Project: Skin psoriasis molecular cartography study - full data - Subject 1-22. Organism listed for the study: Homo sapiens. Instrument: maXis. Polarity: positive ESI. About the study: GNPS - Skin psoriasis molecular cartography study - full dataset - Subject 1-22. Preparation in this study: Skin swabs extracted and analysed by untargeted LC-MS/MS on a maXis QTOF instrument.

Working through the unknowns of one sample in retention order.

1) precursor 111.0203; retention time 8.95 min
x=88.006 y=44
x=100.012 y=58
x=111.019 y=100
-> Ion formula probably C2H8O3P+. This scan alone may not settle the call.

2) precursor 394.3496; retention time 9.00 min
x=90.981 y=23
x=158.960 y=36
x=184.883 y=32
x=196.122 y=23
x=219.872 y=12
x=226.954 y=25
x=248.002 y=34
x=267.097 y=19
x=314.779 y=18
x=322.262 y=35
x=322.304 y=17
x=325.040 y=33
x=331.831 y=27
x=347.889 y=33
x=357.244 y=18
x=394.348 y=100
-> Ion formula probably C28H44N+. This scan alone may not settle the call. Some main peaks are unassigned, so the spectrum may be mixed.

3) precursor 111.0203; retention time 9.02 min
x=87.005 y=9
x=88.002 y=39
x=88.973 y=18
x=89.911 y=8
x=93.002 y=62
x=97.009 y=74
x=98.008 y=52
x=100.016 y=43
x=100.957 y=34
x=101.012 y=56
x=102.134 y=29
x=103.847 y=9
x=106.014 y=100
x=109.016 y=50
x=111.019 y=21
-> Ion formula probably C2H8O3P+. This scan alone may not settle the call. Some main peaks are unassigned, so the spectrum may be mixed.

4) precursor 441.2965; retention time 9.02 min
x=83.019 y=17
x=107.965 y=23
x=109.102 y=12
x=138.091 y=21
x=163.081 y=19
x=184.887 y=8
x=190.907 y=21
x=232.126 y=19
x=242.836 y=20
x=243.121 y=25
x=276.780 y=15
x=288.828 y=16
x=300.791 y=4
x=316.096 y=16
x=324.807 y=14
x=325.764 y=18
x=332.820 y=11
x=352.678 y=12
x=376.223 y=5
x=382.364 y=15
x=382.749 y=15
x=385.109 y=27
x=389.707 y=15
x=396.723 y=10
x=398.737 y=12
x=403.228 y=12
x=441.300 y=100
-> Ion formula probably C26H42NaO4+. This ion alone may not settle the call. Some main peaks are unassigned, so the spectrum may be mixed.

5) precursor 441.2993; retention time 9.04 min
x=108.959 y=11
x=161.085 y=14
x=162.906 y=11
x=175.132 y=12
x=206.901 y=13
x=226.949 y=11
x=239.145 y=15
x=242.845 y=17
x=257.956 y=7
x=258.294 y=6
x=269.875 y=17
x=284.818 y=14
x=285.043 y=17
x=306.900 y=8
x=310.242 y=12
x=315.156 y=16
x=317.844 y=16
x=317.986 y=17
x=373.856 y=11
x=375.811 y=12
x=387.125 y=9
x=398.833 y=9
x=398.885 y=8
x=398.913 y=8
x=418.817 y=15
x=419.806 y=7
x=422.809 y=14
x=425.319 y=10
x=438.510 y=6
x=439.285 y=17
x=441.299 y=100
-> Ion formula probably C26H42NaO4+. This ion alone may not settle the call. Some main peaks are unassigned, so the spectrum may be mixed.

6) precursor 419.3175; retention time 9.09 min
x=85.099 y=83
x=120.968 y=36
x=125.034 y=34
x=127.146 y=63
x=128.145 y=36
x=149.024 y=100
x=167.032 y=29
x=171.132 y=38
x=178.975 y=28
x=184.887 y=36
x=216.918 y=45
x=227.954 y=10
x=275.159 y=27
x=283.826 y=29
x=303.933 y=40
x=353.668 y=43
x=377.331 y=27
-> Ion formula probably C26H43O4+. This scan alone may not settle the call. Some main peaks are unassigned, so the spectrum may be mixed.

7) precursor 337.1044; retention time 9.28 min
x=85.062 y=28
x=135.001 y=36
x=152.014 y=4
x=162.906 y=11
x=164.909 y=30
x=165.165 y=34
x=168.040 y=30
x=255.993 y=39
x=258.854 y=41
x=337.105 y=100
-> No annotation.

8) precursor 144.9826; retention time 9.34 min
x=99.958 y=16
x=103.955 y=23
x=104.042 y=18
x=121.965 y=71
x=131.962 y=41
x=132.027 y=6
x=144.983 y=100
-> Likely inorganic or metal-containing ion.

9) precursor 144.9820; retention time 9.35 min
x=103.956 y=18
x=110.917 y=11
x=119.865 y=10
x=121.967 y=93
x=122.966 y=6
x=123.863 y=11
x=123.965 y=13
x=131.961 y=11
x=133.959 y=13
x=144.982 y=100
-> Ion formula probably C5H2N2NaS+. This scan alone may not settle the call. Some main peaks are unassigned, so the spectrum may be mixed.

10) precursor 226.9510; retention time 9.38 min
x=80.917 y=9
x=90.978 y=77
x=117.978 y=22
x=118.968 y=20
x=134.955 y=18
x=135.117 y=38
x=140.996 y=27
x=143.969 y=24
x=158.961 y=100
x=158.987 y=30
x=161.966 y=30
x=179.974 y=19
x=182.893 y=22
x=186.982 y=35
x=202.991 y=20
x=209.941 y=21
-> Likely inorganic or metal-containing ion. This scan alone may not settle the call.

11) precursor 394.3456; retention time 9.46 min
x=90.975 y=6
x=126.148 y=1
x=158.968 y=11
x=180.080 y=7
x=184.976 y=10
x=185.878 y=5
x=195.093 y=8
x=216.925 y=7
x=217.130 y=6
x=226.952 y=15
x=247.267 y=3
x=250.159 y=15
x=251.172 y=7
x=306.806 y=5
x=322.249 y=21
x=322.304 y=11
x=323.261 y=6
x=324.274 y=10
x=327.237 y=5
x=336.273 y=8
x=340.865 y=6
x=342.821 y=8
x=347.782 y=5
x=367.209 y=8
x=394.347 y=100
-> Ion formula probably C28H44N+. This scan alone may not settle the call.

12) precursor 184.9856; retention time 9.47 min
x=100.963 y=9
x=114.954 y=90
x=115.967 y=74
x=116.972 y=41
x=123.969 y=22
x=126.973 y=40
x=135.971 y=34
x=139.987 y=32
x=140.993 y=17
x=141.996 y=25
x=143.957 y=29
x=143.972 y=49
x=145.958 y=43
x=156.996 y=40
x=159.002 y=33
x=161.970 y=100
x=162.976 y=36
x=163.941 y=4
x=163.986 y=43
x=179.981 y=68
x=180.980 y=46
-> Likely inorganic or metal-containing ion. This scan alone may not settle the call.

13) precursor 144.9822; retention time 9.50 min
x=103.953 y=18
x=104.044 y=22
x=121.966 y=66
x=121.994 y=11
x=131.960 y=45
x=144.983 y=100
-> Likely inorganic or metal-containing ion.

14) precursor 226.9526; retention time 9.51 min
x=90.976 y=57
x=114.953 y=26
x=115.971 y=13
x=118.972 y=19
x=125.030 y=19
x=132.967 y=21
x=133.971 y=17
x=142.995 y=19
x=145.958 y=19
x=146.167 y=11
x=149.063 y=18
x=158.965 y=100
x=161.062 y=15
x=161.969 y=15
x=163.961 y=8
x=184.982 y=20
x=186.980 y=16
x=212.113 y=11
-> Probably not a sample metabolite as such: salt cluster ion, C3HO4F3Na3+. This scan alone may not settle the call.

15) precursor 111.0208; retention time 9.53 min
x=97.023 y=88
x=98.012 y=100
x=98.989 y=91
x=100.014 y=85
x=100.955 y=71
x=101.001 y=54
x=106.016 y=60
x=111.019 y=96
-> Ion formula probably C2H8O3P+. This scan alone may not settle the call.
